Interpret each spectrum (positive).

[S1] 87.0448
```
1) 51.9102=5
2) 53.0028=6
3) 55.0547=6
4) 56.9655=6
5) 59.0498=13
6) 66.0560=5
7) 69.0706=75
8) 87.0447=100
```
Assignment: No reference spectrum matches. No confident formula. Precursor loses CO to 59.0498. By mass alone: 59.0498 C3H7O+, 55.0547 C4H7+. Retention 13.1 min.

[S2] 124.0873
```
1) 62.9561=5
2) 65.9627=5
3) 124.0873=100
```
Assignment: Ion formula probably C6H10N3+. A better scan would help confirm this. Retention 12.8 min.

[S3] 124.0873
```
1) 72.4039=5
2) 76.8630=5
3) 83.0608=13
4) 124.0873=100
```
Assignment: Ion formula C6H10N3+; adduct and structure open. A better scan would help confirm this. (p = 0.95). Retention 13.0 min.
Peak assignments: m/z 124.0873 C6H10N3+ (precursor) | m/z 83.0608 C4H7N2+ (loss of C2H3N)

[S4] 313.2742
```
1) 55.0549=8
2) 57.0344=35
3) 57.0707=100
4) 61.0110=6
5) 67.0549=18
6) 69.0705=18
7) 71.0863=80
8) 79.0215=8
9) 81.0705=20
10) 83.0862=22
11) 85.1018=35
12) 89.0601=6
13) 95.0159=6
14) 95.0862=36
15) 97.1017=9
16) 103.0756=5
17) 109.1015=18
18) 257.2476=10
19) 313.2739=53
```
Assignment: Likely the lipid MG 16:0 (C19H38O4, [M+H-H2O]+). (p = 0.84). Retention 12.9 min.
Peak assignments: m/z 313.2739 C19H37O3+ (precursor) | m/z 109.1015 C8H13+ | m/z 103.0756 C5H11O2+ | m/z 97.1017 C7H13+ | m/z 95.0862 C7H11+ | m/z 85.1018 C6H13+ | m/z 83.0862 C6H11+ | m/z 81.0705 C6H9+ | m/z 71.0863 C5H11+ | m/z 69.0705 C5H9+ | m/z 67.0549 C5H7+ | m/z 57.0707 C4H9+ | m/z 57.0344 C3H5O+ | m/z 55.0549 C4H7+

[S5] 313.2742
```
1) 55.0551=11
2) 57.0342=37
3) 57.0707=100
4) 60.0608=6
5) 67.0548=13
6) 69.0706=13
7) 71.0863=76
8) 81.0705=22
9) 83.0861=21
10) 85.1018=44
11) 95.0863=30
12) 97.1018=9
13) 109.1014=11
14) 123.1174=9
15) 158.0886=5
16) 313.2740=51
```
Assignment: Likely the lipid MG 16:0 (C19H38O4, [M+H-H2O]+). (p = 0.84). Retention 12.5 min.
Peak assignments: m/z 313.2740 C19H37O3+ (precursor) | m/z 123.1174 C9H15+ | m/z 109.1014 C8H13+ | m/z 97.1018 C7H13+ | m/z 95.0863 C7H11+ | m/z 85.1018 C6H13+ | m/z 83.0861 C6H11+ | m/z 81.0705 C6H9+ | m/z 71.0863 C5H11+ | m/z 69.0706 C5H9+ | m/z 67.0548 C5H7+ | m/z 57.0707 C4H9+ | m/z 57.0342 C3H5O+ | m/z 55.0551 C4H7+

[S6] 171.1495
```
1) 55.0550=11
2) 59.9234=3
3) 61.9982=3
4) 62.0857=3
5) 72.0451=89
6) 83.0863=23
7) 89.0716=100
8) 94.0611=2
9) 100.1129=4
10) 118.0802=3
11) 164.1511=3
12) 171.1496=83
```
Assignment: Ion C9H19N2O+, likely [M+H]+ of C9H18N2O; structure open. (p = 0.90). Retention 12.7 min.
Peak assignments: m/z 171.1496 C9H19N2O+ (precursor) | m/z 100.1129 C6H14N+ (loss of C3H5NO) | m/z 89.0716 C3H9N2O+ (loss of C6H10) | m/z 83.0863 C6H11+ (loss of C3H8N2O) | m/z 72.0451 C3H6NO+ (loss of C6H13N) | m/z 55.0550 C4H7+
Candidates for C9H18N2O [M+H]+, with the chance of each: 28% 3-Cyclohexyl-1,1-dimethylurea, CN(C)C(=O)NC1CCCCC1 | 72% something else

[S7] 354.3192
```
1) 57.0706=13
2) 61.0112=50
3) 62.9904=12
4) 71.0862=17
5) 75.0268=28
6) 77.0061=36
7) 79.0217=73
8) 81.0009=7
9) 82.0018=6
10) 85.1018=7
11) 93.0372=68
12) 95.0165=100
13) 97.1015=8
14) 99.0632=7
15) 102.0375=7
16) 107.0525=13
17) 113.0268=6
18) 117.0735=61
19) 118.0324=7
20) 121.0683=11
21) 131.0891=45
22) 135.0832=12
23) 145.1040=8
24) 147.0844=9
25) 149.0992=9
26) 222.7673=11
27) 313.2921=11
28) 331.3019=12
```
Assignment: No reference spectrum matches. No confident formula. By mass alone: 97.1015 C7H13+, 85.1018 C6H13+, 71.0862 C5H11+, 57.0706 C4H9+. Retention 13.0 min.

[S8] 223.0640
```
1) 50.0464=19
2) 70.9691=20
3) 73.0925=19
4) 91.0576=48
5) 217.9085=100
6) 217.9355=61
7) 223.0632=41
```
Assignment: Reads as metal adduct ion. A better scan would help confirm this. (p = 0.82). Retention 13.0 min.

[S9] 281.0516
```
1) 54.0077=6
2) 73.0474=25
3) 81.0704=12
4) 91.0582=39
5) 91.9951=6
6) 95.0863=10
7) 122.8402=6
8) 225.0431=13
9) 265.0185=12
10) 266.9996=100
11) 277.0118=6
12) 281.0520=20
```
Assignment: Reads as siloxane background ion. (p = 0.95). Retention 13.1 min.

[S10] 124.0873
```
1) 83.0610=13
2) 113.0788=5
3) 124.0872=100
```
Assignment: Ion formula C6H10N3+; adduct and structure open. A better scan would help confirm this. (p = 0.94). Retention 13.1 min.
Peak assignments: m/z 124.0872 C6H10N3+ (precursor) | m/z 83.0610 C4H7N2+ (loss of C2H3N)

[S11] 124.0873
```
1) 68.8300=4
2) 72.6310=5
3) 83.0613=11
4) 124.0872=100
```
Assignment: Ion formula C6H10N3+; adduct and structure open. A better scan would help confirm this. (p = 0.95). Retention 13.4 min.
Peak assignments: m/z 124.0872 C6H10N3+ (precursor) | m/z 83.0613 C4H7N2+ (loss of C2H3N)

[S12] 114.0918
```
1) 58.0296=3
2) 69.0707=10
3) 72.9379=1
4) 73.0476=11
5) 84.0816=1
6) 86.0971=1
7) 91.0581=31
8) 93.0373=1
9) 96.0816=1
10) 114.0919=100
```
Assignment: Ion formula C6H12NO+; adduct and structure open. Retention 12.7 min.

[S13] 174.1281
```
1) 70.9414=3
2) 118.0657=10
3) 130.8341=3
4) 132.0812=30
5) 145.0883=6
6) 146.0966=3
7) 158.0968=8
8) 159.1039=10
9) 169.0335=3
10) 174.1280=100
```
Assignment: Likely 2,2,4-Trimethyl-1,2-dihydroquinoline, CC1=CC(C)(C)Nc2ccccc21 or a close isomer (C12H15N, [M+H]+). Likely class: Quinolines and derivatives. (p = 0.85). Retention 12.6 min.
Peak assignments: m/z 174.1280 C12H16N+ (precursor) | m/z 158.0968 C11H12N+ (loss of CH4) | m/z 146.0966 C10H12N+ (loss of C2H4) | m/z 132.0812 C9H10N+ (loss of C3H6) | m/z 118.0657 C8H8N+ (loss of C4H8)
Candidates for C12H15N [M+H]+, with the chance of each: 45% 2,2,4-Trimethyl-1,2-dihydroquinoline, CC1=CC(C)(C)Nc2ccccc21 | 55% something else

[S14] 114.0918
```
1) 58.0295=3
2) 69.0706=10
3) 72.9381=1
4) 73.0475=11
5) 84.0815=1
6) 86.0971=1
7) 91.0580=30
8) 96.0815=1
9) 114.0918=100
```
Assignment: Ion formula C6H12NO+; adduct and structure open. Retention 13.6 min.

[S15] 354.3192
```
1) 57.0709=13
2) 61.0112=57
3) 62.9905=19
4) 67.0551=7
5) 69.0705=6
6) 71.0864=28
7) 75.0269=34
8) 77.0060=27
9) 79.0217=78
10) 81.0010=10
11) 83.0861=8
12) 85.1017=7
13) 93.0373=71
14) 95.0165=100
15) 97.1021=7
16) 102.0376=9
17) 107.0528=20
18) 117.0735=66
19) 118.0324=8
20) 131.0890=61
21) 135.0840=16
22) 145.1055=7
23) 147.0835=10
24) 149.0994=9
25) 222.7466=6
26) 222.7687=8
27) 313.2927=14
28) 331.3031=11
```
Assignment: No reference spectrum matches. No confident formula. By mass alone: 85.1017 C6H13+, 83.0861 C6H11+, 69.0705 C5H9+. Retention 13.4 min.

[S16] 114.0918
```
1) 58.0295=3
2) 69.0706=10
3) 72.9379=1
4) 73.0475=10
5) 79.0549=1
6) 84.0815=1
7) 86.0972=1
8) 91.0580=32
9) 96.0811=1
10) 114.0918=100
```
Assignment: Ion formula C6H12NO+; adduct and structure open. Retention 13.1 min.

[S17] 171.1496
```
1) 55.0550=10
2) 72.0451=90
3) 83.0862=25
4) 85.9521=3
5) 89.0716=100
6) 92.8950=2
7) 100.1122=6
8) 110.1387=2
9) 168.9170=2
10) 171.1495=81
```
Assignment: Ion C9H19N2O+, likely [M+H]+ of C9H18N2O; structure open. (p = 0.90). Retention 13.4 min.
Peak assignments: m/z 171.1495 C9H19N2O+ (precursor) | m/z 100.1122 C6H14N+ (loss of C3H5NO) | m/z 89.0716 C3H9N2O+ (loss of C6H10) | m/z 83.0862 C6H11+ (loss of C3H8N2O) | m/z 72.0451 C3H6NO+ (loss of C6H13N) | m/z 55.0550 C4H7+
Candidates for C9H18N2O [M+H]+, with the chance of each: 28% 3-Cyclohexyl-1,1-dimethylurea, CN(C)C(=O)NC1CCCCC1 | 72% something else

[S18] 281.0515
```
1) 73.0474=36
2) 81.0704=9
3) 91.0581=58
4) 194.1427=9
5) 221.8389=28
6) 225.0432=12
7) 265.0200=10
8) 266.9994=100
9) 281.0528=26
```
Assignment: Reads as siloxane background ion. (p = 0.95). Retention 12.5 min.

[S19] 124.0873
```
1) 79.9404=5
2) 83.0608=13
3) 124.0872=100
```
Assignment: Ion formula C6H10N3+; adduct and structure open. A better scan would help confirm this. (p = 0.98). Retention 13.6 min.
Peak assignments: m/z 124.0872 C6H10N3+ (precursor) | m/z 83.0608 C4H7N2+ (loss of C2H3N)

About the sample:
Organism or sample type: Synechococcus elongatus
Acquired on: Q Exactive HF
Study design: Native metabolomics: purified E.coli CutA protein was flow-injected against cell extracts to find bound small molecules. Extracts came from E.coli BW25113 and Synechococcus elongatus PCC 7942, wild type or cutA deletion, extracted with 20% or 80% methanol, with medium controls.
Sample metadata: extract: 80% methanol; treatment: CutA protein flow injection; genotype: wild type
Data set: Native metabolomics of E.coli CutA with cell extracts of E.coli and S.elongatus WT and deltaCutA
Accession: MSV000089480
